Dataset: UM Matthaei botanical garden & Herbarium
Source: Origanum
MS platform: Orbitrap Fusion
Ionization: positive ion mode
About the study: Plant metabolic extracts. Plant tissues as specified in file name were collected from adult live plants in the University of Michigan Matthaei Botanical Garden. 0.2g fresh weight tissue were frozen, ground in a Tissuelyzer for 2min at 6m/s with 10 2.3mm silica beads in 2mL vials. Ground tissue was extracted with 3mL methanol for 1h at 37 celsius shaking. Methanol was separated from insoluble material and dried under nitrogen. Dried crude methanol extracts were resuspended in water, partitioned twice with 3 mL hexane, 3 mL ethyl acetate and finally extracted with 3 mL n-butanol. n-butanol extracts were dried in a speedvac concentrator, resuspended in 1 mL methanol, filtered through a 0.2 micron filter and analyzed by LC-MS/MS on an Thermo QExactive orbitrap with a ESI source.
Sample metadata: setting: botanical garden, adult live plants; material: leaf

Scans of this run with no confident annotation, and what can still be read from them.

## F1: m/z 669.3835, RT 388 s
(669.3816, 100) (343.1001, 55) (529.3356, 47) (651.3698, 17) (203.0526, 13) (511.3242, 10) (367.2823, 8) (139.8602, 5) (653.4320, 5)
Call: Candidate ion formulas, none certain: C33H58NaO12+ (score 0.60, explains 86%). If right, neutral C33H58O12, [M+Na]+. Assuming C33H58NaO12+: peaks explained: 651.3698 C33H56NaO11+, 511.3242 C26H48NaO8+, 367.2823 C20H40NaO4+, 343.1001 C13H20NaO9+, 203.0526 C6H12NaO6+.

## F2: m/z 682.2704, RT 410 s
(195.0651, 100)(C10H11O4+) (345.1330, 29)(C19H21O6+) (301.1431, 22)(C18H21O4+) (270.1247, 2) (241.1223, 1)
Call: Best ion formula, uncertain: C32H44NO15+.

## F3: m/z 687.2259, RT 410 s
(547.1790, 100) (687.2242, 69)(C32H40NaO15+ precursor) (195.0652, 49)(C10H11O4+) (343.0992, 32)(C13H20NaO9+) (203.0532, 24)(C6H12NaO6+) (301.1435, 10)(C18H21O4+) (325.0889, 7)(C13H18NaO8+) (185.0416, 5)(C6H10NaO5+) (345.1316, 5)(C17H22NaO6+) (587.7047, 5)
(669.2057, 4) (458.2508, 4) (368.7935, 4) (161.1311, 4) (335.3179, 4)
Call: Best ion formula, uncertain: C32H40NaO15+.

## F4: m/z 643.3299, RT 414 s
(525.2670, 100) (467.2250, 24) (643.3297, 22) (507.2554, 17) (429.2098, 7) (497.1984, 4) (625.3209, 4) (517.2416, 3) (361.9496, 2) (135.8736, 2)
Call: Candidate ion formulas, none certain: C30H52NaO13+ (score 0.18, explains 90%).

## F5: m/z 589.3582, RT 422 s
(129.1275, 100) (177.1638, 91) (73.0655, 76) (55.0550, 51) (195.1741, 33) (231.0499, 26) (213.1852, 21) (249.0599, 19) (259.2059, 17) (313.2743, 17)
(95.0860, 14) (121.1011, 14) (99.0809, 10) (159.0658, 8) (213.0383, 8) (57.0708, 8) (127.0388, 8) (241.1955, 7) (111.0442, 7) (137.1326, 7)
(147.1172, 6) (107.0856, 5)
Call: Candidate ion formulas, none certain: C30H53O11+ (score 0.78, explains 97%). If right, neutral C30H52O11, [M+H]+. Assuming C30H53O11+: main product ions: 313.2743 C19H37O3+, 259.2059 C18H27O+, 249.0599 C9H13O8+, 241.1955 C18H25+, 231.0499 C9H11O7+, 213.1852 C13H25O2+, 195.1741 C13H23O+, 177.1638 C13H21+, 159.0658 C7H11O4+, 147.1172 C11H15+, 137.1326 C10H17+, 129.1275 C8H17O+, 121.1011 C9H13+, 111.0442 C6H7O2+, 107.0856 C8H11+, 99.0809 C6H11O+, 95.0860 C7H11+, 73.0655 C4H9O+, 57.0708 C4H9+, 55.0550 C4H7+.

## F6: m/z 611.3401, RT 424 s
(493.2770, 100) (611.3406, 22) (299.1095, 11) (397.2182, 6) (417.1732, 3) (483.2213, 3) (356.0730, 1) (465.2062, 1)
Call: Unknown.
